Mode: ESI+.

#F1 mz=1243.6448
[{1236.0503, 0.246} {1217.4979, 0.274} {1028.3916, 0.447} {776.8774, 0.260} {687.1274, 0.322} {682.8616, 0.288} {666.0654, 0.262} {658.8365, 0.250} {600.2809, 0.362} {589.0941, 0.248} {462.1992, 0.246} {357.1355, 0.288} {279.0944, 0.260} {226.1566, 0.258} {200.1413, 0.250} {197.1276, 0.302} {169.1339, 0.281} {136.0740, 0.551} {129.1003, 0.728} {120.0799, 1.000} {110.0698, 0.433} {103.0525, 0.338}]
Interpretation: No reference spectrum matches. No formula scored well. Fragments with one fitting formula: 120.0799 C8H10N+. Commonly read as 120.0799 (phenylalanine immonium), though other structures fit. Elutes at 6.8 min.

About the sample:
Species: Mus musculus
Mass spectrometer: maXis
Preparation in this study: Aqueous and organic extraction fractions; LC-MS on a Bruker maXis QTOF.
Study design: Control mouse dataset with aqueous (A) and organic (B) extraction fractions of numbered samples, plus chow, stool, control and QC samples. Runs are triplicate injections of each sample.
Run details: extract: aqueous
Study: Mouse dataset
Repository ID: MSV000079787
